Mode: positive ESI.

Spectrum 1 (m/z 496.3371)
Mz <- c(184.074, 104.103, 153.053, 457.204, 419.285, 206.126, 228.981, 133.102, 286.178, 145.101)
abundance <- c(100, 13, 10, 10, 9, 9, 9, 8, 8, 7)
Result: Tentative composition C24H51NO7P+. Retention 5.2 min.
Annotated peaks: 133.102 C10H13+ | 145.101 C11H13+ | 184.074 C5H15NO4P+ | 286.178 C11H29NO5P+

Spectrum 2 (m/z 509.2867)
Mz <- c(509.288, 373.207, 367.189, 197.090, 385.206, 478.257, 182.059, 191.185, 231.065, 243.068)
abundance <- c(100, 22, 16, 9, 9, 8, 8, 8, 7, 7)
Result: Tentative composition C29H42NaO6+. A better scan would help confirm this. Retention 5.4 min.

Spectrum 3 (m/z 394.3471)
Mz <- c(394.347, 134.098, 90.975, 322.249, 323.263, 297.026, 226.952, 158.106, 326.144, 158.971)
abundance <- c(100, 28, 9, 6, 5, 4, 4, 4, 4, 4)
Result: Tentative composition C28H44N+. A better scan would help confirm this. Retention 7.4 min.

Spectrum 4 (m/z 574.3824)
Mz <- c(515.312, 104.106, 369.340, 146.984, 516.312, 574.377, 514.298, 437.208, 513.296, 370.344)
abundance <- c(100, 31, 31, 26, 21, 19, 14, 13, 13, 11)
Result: Tentatively the lipid LPC 20:0 (C28H58NO7P, [M+Na]+). Retention 4.6 min.
Annotated peaks: 146.984 C4H4O4P+ | 369.340 C26H43N+• | 515.312 C25H49NaO7P+ (loss of C3H9N)

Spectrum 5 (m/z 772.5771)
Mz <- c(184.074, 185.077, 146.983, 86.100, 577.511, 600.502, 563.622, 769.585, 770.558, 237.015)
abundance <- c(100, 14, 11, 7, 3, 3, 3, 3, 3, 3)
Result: Tentative composition C43H81NO8P+. The selected precursor is its M+2 isotope peak. Retention 6.2 min.

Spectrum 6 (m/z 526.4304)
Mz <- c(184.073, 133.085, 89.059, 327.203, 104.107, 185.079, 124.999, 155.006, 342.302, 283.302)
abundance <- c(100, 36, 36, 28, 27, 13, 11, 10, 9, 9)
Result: Low-mass fragments fit 104.107 C5H14NO+, 89.059 C4H9O2+. Possible markers: 104.107 (choline), 89.059 (polyethylene glycol unit). No confident formula. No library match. Retention 4.9 min.

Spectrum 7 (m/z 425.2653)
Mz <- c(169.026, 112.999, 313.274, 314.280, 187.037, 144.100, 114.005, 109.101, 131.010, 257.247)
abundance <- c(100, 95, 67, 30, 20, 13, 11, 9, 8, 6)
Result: Tentatively CCCCCCCCCCCCCCCC(=O)OCC(O)COP(=O)(O)OC or a related isomer (C20H41O7P, [M+H]+). Retention 4.4 min.
Possible structures for C20H41O7P [M+H]+ (probability): 59% CCCCCCCCCCCCCCCC(=O)OCC(O)COP(=O)(O)OC | 5% CCCCCCCCCCCCCCCC(=O)OC(CO)COP(=O)(O)OC (in silico) | 36% not listed
Annotated peaks: 109.101 C8H13+ | 112.999 CH6O4P+ | 131.010 CH8O5P+ | 169.026 C4H10O5P+ | 187.037 C4H12O6P+ | 257.247 C16H33O2+ | 313.274 C19H37O3+

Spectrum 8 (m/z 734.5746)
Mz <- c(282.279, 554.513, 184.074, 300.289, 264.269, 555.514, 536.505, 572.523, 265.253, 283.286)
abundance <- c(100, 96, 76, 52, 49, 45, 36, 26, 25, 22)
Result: Precursor loses C6H10O5 to 572.523, C6H12O6 to 554.513. Ranked ion formulas (unconfirmed): C47H76NO5+, score 0.08. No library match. Retention 7.0 min.

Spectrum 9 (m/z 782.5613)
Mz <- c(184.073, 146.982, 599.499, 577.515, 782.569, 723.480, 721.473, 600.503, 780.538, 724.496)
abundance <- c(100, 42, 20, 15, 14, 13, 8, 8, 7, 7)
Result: Tentative composition C42H82NNaO8P+. Retention 5.1 min.
Annotated peaks: 146.982 C2H5NaO4P+ | 577.515 C35H70NaO4+ | 782.569 C42H82NNaO8P+ (precursor)

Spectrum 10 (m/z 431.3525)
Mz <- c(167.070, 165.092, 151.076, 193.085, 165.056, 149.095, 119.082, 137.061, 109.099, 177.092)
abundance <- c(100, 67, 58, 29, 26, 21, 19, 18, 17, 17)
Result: Tentative composition C28H47O3+. Retention 7.6 min.
Possible structures for C28H46O3 [M+H]+ (probability): 11% CC1=C(C)C2=C(CCC(C)(CCCC(C)CCCC(C)CCCC(C)C)O2)C(=O)C1=O | 6% CC(=CCC1=C(O)C(C)=C(C)C(=O)C1=O)CCCC(C)CCCC(C)CCCC(C)C | 5% Cc1c(O)cc2c(c1C)OC(C)(CCCC(C)CCCC(C)CCCC(C)C)CC2=O | 3% Cc1c(O)cc2c(c1C=O)OC(C)(CCCC(C)CCCC(C)CCCC(C)C)CC2 | 75% not listed
Annotated peaks: 149.095 C10H13O+ | 151.076 C9H11O2+ | 165.056 C9H9O3+ | 165.092 C10H13O2+ | 167.070 C9H11O3+ | 177.092 C11H13O2+

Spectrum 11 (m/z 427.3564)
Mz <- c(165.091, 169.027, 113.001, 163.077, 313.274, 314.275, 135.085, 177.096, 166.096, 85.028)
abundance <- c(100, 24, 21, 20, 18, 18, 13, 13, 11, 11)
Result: Tentative composition C29H47O2+. Retention 4.5 min.

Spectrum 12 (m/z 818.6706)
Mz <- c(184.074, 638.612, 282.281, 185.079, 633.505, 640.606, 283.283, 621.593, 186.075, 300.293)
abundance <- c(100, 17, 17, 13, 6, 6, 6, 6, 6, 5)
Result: Precursor loses C6H12O6 to 638.612. No confident formula. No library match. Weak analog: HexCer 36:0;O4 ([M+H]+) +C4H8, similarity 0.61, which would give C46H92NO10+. Retention 6.2 min.

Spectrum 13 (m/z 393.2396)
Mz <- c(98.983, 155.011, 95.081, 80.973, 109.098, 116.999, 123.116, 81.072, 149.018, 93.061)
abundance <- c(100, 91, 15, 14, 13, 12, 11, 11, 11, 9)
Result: Tentative composition C19H38O6P+. A better scan would help confirm this. Retention 4.7 min.

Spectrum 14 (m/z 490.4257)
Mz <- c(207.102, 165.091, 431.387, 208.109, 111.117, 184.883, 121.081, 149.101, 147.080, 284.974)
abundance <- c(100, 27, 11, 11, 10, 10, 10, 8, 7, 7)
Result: Tentatively alpha-TOCHOPHERYL ACETATE, CC(=O)Oc1c(C)c(C)c2c(c1C)CCC(C)(CCCC(C)CCCC(C)CCCC(C)C)O2 or a related isomer (C31H52O3, [M+NH4]+). Class: Prenol lipids. A better scan would help confirm this. Retention 7.4 min.
Possible structures for C31H52O3 [M+NH4]+ (probability): 54% alpha-TOCHOPHERYL ACETATE, CC(=O)Oc1c(C)c(C)c2c(c1C)CCC(C)(CCCC(C)CCCC(C)CCCC(C)C)O2 | 4% CCC(C)CCCC(C)CCCC(C)CCC1(C)CCc2c(C)c(OC(C)=O)c(C)c(C)c2O1 | 4% CC(=O)Oc1c(C)c(C)c2c(c1C)CCC(C)(CCCCC(C)CCCC(C)CCC(C)C)O2 | 38% not listed
Annotated peaks: 111.117 C8H15+ | 165.091 C10H13O2+ | 207.102 C12H15O3+ | 431.387 C29H51O2+ (loss of C2H5NO)

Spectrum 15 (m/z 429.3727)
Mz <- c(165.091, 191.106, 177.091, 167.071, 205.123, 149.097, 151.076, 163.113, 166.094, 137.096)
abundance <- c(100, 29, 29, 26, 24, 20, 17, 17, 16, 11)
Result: Tentative composition C29H49O2+. Retention 7.7 min.
Possible structures (probability): 30% Cc1c(C)c2c(c(C)c1O)C=CC(C)(CCCC(C)CCCC(C)CCCC(C)C)O2 as [M+H]+ | 7% Tocopherylquinone, CC1=C(C)C(=O)C(CCC(C)(O)CCCC(C)CCCC(C)CCCC(C)C)=C(C)C1=O as [M+H-H2O]+ | 63% not listed
Annotated peaks: 137.096 C9H13O+ | 149.097 C10H13O+ | 151.076 C9H11O2+ | 165.091 C10H13O2+ | 177.091 C11H13O2+ | 191.106 C12H15O2+ | 205.123 C13H17O2+

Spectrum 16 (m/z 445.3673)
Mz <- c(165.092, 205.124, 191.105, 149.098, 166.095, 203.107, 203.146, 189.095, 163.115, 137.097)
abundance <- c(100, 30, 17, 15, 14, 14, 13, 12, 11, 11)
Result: The ion is C29H49O3+. A better scan would help confirm this. Retention 6.0 min.

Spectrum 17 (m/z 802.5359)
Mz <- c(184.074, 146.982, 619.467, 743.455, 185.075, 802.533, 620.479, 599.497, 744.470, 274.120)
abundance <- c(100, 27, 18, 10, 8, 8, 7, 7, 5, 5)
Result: Probably PC 38:8, C46H76NO8P, as [M+H]+. Retention 6.6 min.
Annotated peaks: 184.074 C5H15NO4P+ | 274.120 C12H21NO4P+ | 620.479 C37H67NO4P+ | 802.533 C46H77NO8P+ (precursor)

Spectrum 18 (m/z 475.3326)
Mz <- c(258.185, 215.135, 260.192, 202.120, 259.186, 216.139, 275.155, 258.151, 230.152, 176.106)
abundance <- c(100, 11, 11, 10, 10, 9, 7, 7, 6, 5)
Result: Tentative composition C31H43N2O2+. A better scan would help confirm this. Retention 6.7 min.
Annotated peaks: 216.139 C14H18NO+ | 258.185 C17H24NO+ | 275.155 C19H19N2+

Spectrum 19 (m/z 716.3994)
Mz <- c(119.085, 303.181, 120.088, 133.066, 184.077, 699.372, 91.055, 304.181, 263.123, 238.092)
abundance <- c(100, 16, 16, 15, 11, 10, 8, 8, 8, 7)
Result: Low-mass fragments fit 119.085 C9H11+, 91.055 C7H7+. No confident formula. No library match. Retention 6.8 min.

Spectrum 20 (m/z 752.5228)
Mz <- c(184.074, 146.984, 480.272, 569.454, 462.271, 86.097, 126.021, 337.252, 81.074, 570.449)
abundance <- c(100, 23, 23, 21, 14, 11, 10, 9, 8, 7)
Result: Probably PC 34:5, C42H74NO8P, as [M+H]+. Retention 6.1 min.
Annotated peaks: 86.097 C5H12N+ | 146.984 C4H4O4P+ | 184.074 C5H15NO4P+ | 480.272 C22H43NO8P+

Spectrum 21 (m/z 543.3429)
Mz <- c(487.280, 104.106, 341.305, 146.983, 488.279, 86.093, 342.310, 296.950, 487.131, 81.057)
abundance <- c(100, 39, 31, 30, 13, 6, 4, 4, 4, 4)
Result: Tentative composition C27H53NaO7P+. Another ion of the same compound would help confirm this. Retention 4.4 min.
Annotated peaks: 341.305 C21H41O3+ | 487.280 C23H45NaO7P+ (loss of C4H8)

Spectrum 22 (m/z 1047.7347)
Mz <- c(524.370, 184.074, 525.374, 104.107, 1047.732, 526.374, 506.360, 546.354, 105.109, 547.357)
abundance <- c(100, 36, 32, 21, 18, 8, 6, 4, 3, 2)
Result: The ion is C52H109N2O14P2+. Much of the strong signal is not assigned to this ion. Retention 4.3 min.

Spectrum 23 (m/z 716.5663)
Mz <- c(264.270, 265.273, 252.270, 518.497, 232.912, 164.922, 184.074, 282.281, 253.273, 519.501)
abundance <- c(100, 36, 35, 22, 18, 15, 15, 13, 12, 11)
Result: Probably HexCer 34:1;O3, C40H77NO9, as [M+H]+. Retention 7.4 min.
Annotated peaks: 184.074 C9H12O4+• | 252.270 C17H34N+ | 264.270 C18H34N+ | 282.281 C18H36NO+ | 518.497 C34H64NO2+

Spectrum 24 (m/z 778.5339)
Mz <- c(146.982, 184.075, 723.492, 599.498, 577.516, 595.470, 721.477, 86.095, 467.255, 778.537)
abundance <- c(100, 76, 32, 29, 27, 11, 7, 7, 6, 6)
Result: The ion is C44H77NO8P+. Class: Glycerophospholipids. A better scan would help confirm this. Retention 6.2 min.
Annotated peaks: 184.075 C5H15NO4P+ | 467.255 C25H40O6P+ | 721.477 C41H70O8P+ (loss of C3H7N) | 723.492 C41H72O8P+ (loss of C3H5N) | 778.537 C44H77NO8P+ (precursor)

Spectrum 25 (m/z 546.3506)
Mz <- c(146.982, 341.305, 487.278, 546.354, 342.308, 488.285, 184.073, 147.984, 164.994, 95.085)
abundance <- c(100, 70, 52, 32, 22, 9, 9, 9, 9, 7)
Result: Probably LPC 18:0, C26H54NO7P, as [M+Na]+. Retention 4.2 min.
Annotated peaks: 146.982 C2H5NaO4P+ | 341.305 C21H41O3+ | 487.278 C23H45NaO7P+ (loss of C3H9N) | 546.354 C26H54NNaO7P+ (precursor)

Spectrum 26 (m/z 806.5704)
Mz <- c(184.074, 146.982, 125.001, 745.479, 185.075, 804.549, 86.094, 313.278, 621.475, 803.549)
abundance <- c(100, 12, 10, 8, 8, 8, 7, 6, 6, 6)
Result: Probably PC 38:6, C46H80NO8P, as [M+H]+. Retention 6.9 min.
Annotated peaks: 184.074 C5H15NO4P+

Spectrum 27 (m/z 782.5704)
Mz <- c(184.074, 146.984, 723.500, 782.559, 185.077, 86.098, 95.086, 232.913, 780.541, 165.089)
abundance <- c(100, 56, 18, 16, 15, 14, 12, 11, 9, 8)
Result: C44H81NO8P+; most likely C44H80NO8P as [M+H]+. No structure assigned. Class: Glycerophospholipids. Retention 7.3 min.
Annotated peaks: 95.086 C7H11+ | 146.984 C4H4O4P+ | 184.074 C5H15NO4P+ | 723.500 C41H72O8P+ (loss of C3H9N)

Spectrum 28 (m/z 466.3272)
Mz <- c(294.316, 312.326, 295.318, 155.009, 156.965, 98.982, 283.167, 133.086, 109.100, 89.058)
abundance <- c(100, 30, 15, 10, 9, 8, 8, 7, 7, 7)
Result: Probably LPE O-18:1, C23H48NO6P, as [M+H]+. Retention 4.4 min.
Annotated peaks: 283.167 C12H28O5P+ | 294.316 C20H40N+ | 312.326 C20H42NO+

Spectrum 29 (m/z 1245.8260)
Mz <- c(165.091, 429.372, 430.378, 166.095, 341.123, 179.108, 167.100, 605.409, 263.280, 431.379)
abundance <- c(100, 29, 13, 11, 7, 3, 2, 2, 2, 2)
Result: Tentative composition C70H117O18+. Class: Prenol lipids. Retention 4.7 min.
Annotated peaks: 165.091 C10H13O2+ | 341.123 C16H21O8+ | 429.372 C29H49O2+

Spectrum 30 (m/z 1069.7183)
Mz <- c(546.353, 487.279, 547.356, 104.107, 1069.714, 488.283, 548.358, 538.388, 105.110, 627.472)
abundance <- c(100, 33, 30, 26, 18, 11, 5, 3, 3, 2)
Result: The ion is C52H108N2NaO14P2+. Much of the strong signal is not assigned to this ion. Retention 4.3 min.

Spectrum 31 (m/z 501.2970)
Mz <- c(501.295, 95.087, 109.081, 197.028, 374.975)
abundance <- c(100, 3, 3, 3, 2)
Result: Tentative composition C31H42NaO4+. Another ion of the same compound would help confirm this. Retention 5.5 min.

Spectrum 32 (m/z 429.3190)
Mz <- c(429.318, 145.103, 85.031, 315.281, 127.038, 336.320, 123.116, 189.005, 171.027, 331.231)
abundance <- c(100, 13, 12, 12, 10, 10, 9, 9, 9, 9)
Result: Tentative composition C22H46NaO6+. Another ion of the same compound would help confirm this. Retention 4.5 min.

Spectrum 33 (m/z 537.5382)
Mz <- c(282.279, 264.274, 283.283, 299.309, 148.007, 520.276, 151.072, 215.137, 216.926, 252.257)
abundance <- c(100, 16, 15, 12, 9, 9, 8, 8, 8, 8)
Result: C34H69N2O2+; most likely C34H68N2O2 as [M+H]+. No structure assigned. A better scan would help confirm this. Retention 7.6 min.
Possible structures for C34H68N2O2 [M+H]+ (probability): 17% N-[2-(hexadecanoylamino)ethyl]hexadecanamide, CCCCCCCCCCCCCCCC(=O)NCCNC(=O)CCCCCCCCCCCCCCC | 3% 2-hexyl-N-[2-(2-hexyldecanoylamino)ethyl]decanamide, CCCCCCCCC(CCCCCC)C(=O)NCCNC(=O)C(CCCCCC)CCCCCCCC | 80% not listed
Annotated peaks: 282.279 C18H36NO+

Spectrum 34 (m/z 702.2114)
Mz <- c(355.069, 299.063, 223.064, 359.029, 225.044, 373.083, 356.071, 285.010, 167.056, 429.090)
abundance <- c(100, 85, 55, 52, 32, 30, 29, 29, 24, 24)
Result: Reads as siloxane background ion. Retention 7.0 min.

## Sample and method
Species: Mus musculus
Instrument: impact
Material: feces
Genotype: ApoE knockout
Dataset: ApoE-Knockout Mice Hypoxia Antibiotics
Repository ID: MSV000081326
